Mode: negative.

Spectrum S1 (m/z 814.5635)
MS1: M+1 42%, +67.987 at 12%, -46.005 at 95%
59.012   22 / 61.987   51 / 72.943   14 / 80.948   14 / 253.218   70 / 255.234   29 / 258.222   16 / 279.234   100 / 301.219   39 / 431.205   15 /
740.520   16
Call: Tentative composition C44H81NO10P-. tR 725 s. CE 24.
Assigned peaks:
- 431.205 C17H36O10P-
- 301.219 C20H29O2-
- 279.234 C18H31O2-
- 255.234 C16H31O2-
- 253.218 C16H29O2-

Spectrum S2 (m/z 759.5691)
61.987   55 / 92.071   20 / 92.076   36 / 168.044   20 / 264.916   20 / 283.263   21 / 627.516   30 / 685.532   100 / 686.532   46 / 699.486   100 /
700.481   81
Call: Ion formula C41H80N2O8P-; adduct and structure open. The spectrum may be mixed. tR 728 s. CE 24.

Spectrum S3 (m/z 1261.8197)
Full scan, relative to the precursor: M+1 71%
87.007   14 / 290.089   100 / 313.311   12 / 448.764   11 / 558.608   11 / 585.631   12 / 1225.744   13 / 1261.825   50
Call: Tentatively GM3 d18:1/24:1, CCCCCCCCC=CCCCCCCCCCCCCCC(=O)NC(COC1OC(CO)C(OC2OC(CO)C(O)C(OC3(C(=O)O)CC(O)C(NC(C)=O)C(C(O)C(O)CO)O3)C2O)C(O)C1O)C(O)C=CCCCCCCCCCCCCC or a related isomer (C65H118N2O21, [M-H]-). tR 722 s. CE 24.
Chance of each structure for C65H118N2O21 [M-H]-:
- GM3 d18:1/24:1, CCCCCCCCC=CCCCCCCCCCCCCCC(=O)NC(COC1OC(CO)C(OC2OC(CO)C(O)C(OC3(C(=O)O)CC(O)C(NC(C)=O)C(C(O)C(O)CO)O3)C2O)C(O)C1O)C(O)C=CCCCCCCCCCCCCC: 0.60
- not listed: 0.40
Assigned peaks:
- 1261.825 precursor
- 313.311 C20H41O2-
- 290.089 C11H16NO8-

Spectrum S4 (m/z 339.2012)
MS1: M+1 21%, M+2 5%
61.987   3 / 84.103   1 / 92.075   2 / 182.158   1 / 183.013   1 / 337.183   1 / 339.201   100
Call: Tentative composition C19H31O3S-. This scan alone may not settle the call. tR 726 s. CE 24.

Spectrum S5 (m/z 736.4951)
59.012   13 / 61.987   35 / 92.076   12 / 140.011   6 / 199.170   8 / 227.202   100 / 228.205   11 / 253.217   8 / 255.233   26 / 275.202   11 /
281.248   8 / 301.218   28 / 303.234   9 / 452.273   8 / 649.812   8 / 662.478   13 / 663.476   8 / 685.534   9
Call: Tentative composition C41H71NO8P-. Class: Glycerophospholipids. The spectrum may be mixed. tR 721 s. CE 24.
Assigned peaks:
- 663.476 C39H68O6P- (loss of C2H3NO2)
- 303.234 C20H31O2-
- 301.218 C20H29O2-
- 275.202 C18H27O2-
- 255.233 C16H31O2-
- 253.217 C16H29O2-
- 227.202 C14H27O2-
- 199.170 C12H23O2-
- 140.011 C2H7NO4P-

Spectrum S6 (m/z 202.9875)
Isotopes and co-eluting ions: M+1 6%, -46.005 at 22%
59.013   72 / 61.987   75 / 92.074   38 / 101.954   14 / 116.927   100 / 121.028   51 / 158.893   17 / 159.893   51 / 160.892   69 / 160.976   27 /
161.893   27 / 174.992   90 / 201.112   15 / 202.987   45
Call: Likely inorganic or metal-containing ion. This scan alone may not settle the call. tR 729 s. CE 24.

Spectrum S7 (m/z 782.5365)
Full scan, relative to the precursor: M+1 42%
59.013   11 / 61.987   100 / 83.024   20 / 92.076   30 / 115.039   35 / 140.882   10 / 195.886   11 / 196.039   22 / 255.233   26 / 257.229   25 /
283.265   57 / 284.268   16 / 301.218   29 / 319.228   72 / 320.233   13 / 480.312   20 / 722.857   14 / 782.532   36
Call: Ion formula C43H77NO9P-; adduct and structure open. Class: Glycerophospholipids. tR 724 s. CE 24.
Assigned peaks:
- 782.532 precursor
- 480.312 C23H47NO7P-
- 319.228 C20H31O3-
- 301.218 C20H29O2-
- 283.265 C18H35O2-
- 257.229 C19H29-
- 255.233 C16H31O2-
- 196.039 C5H11NO5P-

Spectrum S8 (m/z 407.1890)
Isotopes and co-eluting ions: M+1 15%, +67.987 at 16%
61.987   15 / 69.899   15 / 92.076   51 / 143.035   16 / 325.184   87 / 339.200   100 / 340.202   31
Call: Tentative composition C20H32NaO5S-. Another ion of the same compound would help confirm this. tR 718 s. CE 24.
Assigned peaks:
- 339.200 C19H31O3S- (loss of CHNaO2)
- 325.184 C18H29O3S- (loss of C2H3NaO2)
- 143.035 C6H7O4-

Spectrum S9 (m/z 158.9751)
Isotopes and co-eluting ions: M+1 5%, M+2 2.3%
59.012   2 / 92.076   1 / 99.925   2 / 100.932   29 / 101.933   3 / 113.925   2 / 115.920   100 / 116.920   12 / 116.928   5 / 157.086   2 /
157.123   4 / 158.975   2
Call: Likely inorganic or metal-containing ion. tR 722 s. CE 24.

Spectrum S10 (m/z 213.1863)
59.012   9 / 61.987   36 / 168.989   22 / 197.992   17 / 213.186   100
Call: Tentative composition C13H25O2-. The spectrum may be mixed. tR 723 s. CE 24.

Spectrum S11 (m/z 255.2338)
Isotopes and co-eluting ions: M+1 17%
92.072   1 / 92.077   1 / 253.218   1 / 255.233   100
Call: Tentative composition C16H31O2-. Possibly formed in the source. tR 719 s. CE 24.

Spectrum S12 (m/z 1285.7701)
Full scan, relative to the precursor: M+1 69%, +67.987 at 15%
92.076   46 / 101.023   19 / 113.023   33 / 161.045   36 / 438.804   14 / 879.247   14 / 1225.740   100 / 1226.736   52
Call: Tentative composition C62H113N2O25-. tR 718 s. CE 24.

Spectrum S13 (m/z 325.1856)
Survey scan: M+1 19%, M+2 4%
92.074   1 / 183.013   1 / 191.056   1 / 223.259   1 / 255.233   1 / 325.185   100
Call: Tentative composition C18H29O3S-. This scan alone may not settle the call. tR 720 s. CE 24.

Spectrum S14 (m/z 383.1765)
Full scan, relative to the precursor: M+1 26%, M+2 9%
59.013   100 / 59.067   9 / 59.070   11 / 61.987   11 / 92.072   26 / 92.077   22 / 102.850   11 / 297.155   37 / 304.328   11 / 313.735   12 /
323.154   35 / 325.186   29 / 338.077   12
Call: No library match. No confident formula. Precursor loses C2H4O2 to 323.154, C12H20O10 to 59.070. tR 727 s. CE 24.

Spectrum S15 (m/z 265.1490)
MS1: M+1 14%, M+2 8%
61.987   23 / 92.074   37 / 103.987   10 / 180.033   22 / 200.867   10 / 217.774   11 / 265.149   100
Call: Tentative composition C12H25O4S-. tR 729 s. CE 24.

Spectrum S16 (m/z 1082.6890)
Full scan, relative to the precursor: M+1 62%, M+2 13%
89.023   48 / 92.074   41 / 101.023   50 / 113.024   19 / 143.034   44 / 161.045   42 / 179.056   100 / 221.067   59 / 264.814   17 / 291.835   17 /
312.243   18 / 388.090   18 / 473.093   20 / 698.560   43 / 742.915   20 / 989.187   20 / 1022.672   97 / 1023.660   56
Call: Tentative composition C54H100NO20-. Another ion of the same compound would help confirm this. tR 717 s. CE 24.

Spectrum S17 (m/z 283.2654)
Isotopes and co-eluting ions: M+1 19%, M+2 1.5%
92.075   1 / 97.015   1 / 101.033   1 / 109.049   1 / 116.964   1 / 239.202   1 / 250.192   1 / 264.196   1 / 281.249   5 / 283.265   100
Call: Ion formula C18H35O2-; adduct and structure open. Possibly formed in the source. tR 722 s. CE 24.

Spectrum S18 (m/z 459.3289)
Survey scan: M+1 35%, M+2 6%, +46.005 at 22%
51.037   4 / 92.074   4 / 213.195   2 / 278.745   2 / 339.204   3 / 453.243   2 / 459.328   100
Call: Tentative composition C32H43O2-. Possibly formed in the source. tR 721 s. CE 24.

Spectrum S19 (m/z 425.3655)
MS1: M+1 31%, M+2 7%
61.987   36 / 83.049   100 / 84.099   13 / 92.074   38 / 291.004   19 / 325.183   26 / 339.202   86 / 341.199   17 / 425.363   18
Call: Tentative composition C26H49O4-. This scan alone may not settle the call. Some main peaks are unassigned, so the spectrum may be mixed. tR 717 s. CE 24.

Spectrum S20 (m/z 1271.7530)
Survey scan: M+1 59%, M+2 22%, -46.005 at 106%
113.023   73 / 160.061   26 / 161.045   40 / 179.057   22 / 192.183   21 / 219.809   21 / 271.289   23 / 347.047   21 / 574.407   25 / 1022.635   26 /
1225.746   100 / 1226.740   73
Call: Tentative composition C61H111N2O25-. Another ion of the same compound would help confirm this. tR 720 s. CE 24.
Assigned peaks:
- 1225.746 C60H109N2O23- (loss of CH2O2)
- 179.057 C6H11O6-
- 161.045 C6H9O5-
- 160.061 C6H10NO4-

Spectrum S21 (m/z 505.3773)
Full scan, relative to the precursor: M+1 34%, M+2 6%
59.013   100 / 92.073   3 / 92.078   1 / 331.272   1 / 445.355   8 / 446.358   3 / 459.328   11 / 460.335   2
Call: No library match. Tentative formulas, best first: C28H49N4O4-, score 0.23. tR 726 s. CE 24.

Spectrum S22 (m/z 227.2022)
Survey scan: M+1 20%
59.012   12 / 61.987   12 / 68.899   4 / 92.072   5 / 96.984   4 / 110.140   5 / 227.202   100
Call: Tentative composition C14H27O2-. Possibly formed in the source. tR 725 s. CE 24.

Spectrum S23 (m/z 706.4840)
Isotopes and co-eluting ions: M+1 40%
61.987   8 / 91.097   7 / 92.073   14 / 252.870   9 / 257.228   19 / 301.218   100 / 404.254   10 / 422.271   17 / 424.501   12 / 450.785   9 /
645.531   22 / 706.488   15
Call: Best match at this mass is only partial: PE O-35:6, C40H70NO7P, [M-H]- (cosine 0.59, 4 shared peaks). No confident formula. tR 719 s. CE 24.

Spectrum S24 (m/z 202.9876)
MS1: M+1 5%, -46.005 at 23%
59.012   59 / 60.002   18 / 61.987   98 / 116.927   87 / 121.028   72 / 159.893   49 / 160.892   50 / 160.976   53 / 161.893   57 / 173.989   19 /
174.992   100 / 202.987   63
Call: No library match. No confident formula. Precursor loses CO to 174.992, C2H2O to 160.976. tR 717 s. CE 24.

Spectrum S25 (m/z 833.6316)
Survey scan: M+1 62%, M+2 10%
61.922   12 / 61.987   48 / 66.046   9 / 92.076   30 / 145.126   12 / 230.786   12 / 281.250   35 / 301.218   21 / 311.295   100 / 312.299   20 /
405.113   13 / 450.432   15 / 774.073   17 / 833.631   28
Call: Tentative composition C46H90O10P-. Class: Glycerophospholipids. tR 728 s. CE 24.
Assigned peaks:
- 833.631 precursor
- 311.295 C20H39O2-
- 301.218 C20H29O2-
- 281.250 C18H33O2-

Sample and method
Species: Homo sapiens
Mass spectrometer: Thermo Q Exactive Orbitrap
Study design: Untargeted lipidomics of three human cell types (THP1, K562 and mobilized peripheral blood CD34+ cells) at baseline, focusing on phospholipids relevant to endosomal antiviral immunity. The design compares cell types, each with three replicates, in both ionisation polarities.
Genotype: IFITM3 overexpression
Material: cultured cells
Strain: THP1
Sample: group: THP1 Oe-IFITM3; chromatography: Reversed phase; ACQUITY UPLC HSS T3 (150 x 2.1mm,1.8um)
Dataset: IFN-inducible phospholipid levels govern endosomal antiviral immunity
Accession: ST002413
